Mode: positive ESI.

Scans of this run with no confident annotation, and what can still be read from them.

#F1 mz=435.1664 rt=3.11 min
99.0439 65 C5H7O2+
107.0487 80 C7H7O+
139.0512 136
155.0589 74
167.0687 457
169.0754 92
181.0481 999 C9H9O4+
186.1195 59
195.0660 92
201.0584 70
233.0792 324 C13H13O4+
235.0980 60
251.0949 114
263.0975 70
263.1116 94 C11H19O7+
281.1024 123 C14H17O6+
296.0967 62
400.1480 97
417.1562 442
418.1636 72
433.1937 80
433.2408 71
Annotation: Likely formula C22H26O9 ([M+H]+, ion C22H27O9+). A better scan would help confirm this.
Possible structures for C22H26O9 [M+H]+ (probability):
  0.28 Ciwujiatone, COc1cc(C(=O)C2COC(c3cc(OC)c(O)c(OC)c3)C2CO)cc(OC)c1O
  0.72 none of these

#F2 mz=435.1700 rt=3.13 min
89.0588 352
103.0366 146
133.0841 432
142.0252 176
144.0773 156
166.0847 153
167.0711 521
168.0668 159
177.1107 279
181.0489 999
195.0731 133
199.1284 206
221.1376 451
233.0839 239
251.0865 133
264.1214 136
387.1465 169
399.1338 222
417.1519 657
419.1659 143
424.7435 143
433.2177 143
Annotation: Small ions: 89.0588 C4H9O2+. Often a marker: 89.0588 (polyethylene glycol unit); isomers are possible.

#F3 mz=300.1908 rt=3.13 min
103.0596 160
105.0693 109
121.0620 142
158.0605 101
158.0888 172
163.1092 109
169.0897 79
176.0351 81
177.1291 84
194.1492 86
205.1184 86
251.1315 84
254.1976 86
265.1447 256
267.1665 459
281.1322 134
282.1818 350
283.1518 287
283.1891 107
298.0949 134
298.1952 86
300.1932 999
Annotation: Small ions: 105.0693 C8H9+.

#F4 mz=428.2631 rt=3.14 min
80.0531 171
87.0430 69 C4H7O2+
89.0599 999 C4H9O2+
102.0675 234
107.0643 69
124.0802 157
133.0836 543
143.1032 70
155.0981 350
161.0971 67
164.1038 79
165.0913 66 C10H13O2+
168.1074 110
177.1126 544 C8H17O4+
199.1238 160
219.1284 100
221.1380 284 C10H21O5+
226.1480 74
413.2415 87
425.7374 81
426.2535 106
428.2664 103 C22H38NO7+ precursor
Annotation: Ion formula probably C22H38NO7+. A better scan would help confirm this.

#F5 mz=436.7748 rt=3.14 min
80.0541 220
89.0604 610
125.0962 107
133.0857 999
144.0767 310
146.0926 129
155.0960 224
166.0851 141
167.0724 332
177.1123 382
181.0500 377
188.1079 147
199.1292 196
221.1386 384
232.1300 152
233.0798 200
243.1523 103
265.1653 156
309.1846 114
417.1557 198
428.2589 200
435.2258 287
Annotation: Small ions: 133.0857 C6H13O3+, 125.0962 C8H13O+. Often a marker: 133.0857 (polyethylene glycol unit); isomers are possible.

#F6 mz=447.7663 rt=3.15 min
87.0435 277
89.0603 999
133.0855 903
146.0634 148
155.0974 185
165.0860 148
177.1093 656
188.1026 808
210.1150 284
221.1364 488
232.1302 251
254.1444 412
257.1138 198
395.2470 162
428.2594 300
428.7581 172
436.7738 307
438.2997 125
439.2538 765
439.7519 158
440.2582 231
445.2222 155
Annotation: Small ions: 89.0603 C4H9O2+, 87.0435 C4H7O2+. Often a marker: 89.0603 (polyethylene glycol unit); isomers are possible.

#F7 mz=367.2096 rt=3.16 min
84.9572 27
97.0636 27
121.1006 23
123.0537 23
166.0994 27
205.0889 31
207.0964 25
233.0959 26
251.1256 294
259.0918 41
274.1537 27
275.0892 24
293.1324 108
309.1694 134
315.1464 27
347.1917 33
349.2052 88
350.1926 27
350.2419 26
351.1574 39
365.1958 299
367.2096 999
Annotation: Ion formula probably C18H32NaO6+. A better scan would help confirm this.

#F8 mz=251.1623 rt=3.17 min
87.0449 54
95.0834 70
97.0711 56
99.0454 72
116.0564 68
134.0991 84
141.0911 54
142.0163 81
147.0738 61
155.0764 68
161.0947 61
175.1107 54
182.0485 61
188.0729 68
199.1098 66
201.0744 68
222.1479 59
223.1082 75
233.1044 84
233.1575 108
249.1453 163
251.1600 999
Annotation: Ion formula probably C13H24NaO3+. A better scan would help confirm this.

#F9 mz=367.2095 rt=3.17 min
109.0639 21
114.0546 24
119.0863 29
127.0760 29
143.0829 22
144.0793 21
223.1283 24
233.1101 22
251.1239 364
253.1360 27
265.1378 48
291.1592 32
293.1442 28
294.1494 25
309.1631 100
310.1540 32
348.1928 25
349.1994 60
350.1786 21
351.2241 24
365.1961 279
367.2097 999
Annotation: Composition C18H32NaO6+; not identified further. A better scan would help confirm this.

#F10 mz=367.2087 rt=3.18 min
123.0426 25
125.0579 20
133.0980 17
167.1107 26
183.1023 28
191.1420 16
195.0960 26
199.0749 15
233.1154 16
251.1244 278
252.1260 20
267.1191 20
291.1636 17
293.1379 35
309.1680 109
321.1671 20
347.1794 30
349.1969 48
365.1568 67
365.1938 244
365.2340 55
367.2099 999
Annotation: Ion formula probably C18H32NaO6+.

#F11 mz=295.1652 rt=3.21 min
84.0857 26
93.0693 31 C7H9+
95.0847 28
109.1010 48 C8H13+
111.0838 26
121.0391 225 C6H5N2O+
121.0964 31 C4H13N2O2+
150.0938 31
157.1255 25
159.0540 47 C9H7N2O+
163.1111 26
193.0757 31 C13H9N2+
205.0507 29
237.1537 35
249.1466 27
275.2014 26
276.1963 39
277.1547 769 C15H21N2O3+ (H2O lost)
278.1558 145
279.1634 43
293.1706 58
295.1629 999 C15H23N2O4+ precursor
Annotation: Likely formula C15H22N2O4 ([M+H]+, ion C15H23N2O4+).
Possible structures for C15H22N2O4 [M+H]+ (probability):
  0.19 O=C1C=CC(O)C2C3CCC[N+]4([O-])CCCC(O)(CN12)C34
  0.81 none of these

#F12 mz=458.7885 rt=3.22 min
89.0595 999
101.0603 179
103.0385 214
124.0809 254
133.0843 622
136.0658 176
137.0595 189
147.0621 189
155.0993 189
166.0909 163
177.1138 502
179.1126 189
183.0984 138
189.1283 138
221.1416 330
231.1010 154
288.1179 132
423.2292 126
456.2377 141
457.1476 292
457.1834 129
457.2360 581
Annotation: Small ions: 103.0385 C4H7O3+, 101.0603 C5H9O2+, 89.0595 C4H9O2+. Often a marker: 89.0595 (polyethylene glycol unit); isomers are possible.

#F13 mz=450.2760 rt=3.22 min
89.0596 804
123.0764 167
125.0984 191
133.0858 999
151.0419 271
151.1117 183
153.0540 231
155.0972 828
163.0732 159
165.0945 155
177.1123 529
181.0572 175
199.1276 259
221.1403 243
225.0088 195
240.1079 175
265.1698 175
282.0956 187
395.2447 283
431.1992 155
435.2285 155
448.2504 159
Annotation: Small ions: 151.1117 C10H15O+, 133.0858 C6H13O3+, 89.0596 C4H9O2+. Often a marker: 133.0858 (polyethylene glycol unit), 89.0596 (polyethylene glycol unit); isomers are possible.

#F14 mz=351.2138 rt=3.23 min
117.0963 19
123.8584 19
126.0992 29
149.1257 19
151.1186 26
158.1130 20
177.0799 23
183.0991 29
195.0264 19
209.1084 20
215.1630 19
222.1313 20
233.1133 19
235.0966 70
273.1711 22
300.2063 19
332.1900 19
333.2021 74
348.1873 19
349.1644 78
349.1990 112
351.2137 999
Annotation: Ion formula probably C18H32NaO5+. The call may need more than this one scan.

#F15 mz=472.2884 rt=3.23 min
80.0559 109
89.0601 999 C4H9O2+
101.0576 109
102.0670 427
124.0820 200
133.0857 943 C6H13O3+
146.0938 155
155.1007 260
177.1108 651 C8H17O4+
199.1278 121
221.1361 232
239.1571 90
243.1487 163
283.1564 93
307.1506 91
461.2577 114
469.2064 214
469.2505 177
469.2793 297
469.7460 98
470.2004 119
470.2689 111
Annotation: Ion formula probably C24H42NO8+. A better scan would help confirm this.

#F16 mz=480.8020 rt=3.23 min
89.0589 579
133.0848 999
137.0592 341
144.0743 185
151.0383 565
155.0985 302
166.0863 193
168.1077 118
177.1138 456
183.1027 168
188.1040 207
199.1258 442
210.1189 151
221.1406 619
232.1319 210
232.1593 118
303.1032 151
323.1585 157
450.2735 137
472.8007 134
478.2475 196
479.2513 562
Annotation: Small ions: 89.0589 C4H9O2+. Often a marker: 89.0589 (polyethylene glycol unit); isomers are possible.

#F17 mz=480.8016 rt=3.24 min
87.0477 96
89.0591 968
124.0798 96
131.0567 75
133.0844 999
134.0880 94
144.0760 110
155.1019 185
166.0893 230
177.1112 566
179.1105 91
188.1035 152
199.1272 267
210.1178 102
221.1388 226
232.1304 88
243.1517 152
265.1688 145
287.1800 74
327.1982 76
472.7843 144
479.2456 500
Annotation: Small ions: 144.0760 C5H10N3O2+, 89.0591 C4H9O2+. Often a marker: 89.0591 (polyethylene glycol unit); isomers are possible.

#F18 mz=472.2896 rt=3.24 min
80.0676 79
87.0440 156 C4H7O2+
89.0593 700 C4H9O2+
90.0638 158
102.0669 177
124.0811 211
133.0857 999 C6H13O3+
146.0892 166
155.0974 436
164.1049 72
177.1122 663 C8H17O4+
199.1250 228
215.0735 71
221.1370 257 C10H21O5+
307.1436 114
416.2622 71 C21H38NO7+ (C3H4O lost)
421.2227 74
452.2804 93
469.2294 140
469.2755 116
470.2067 122
470.2791 135
Annotation: Ion formula probably C24H42NO8+. A better scan would help confirm this.

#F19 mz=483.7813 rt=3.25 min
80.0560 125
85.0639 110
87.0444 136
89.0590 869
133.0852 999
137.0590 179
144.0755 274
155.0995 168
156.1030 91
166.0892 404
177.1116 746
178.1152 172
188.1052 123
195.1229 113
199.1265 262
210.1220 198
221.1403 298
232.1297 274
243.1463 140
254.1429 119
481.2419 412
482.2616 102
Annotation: Small ions: 144.0755 C5H10N3O2+, 89.0590 C4H9O2+, 87.0444 C4H7O2+. Often a marker: 89.0590 (polyethylene glycol unit); isomers are possible.

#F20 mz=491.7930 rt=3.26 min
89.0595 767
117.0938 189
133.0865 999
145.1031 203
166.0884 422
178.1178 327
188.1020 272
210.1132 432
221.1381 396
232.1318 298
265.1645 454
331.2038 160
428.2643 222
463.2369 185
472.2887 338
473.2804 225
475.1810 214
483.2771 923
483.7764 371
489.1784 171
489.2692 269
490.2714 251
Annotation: Small ions: 133.0865 C6H13O3+, 89.0595 C4H9O2+. Often a marker: 133.0865 (polyethylene glycol unit), 89.0595 (polyethylene glycol unit); isomers are possible.

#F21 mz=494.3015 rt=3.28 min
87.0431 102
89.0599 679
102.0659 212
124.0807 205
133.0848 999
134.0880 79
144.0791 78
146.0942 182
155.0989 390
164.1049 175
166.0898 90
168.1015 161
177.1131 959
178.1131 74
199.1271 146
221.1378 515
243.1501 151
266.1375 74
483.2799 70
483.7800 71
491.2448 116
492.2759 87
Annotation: Small ions: 89.0599 C4H9O2+, 87.0431 C4H7O2+. Often a marker: 89.0599 (polyethylene glycol unit); isomers are possible.

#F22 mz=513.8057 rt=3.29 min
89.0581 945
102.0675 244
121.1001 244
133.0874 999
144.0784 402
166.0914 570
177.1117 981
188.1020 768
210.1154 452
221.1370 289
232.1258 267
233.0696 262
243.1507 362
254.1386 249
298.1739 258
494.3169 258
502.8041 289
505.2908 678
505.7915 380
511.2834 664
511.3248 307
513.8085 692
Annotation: Small ions: 121.1001 C9H13+.
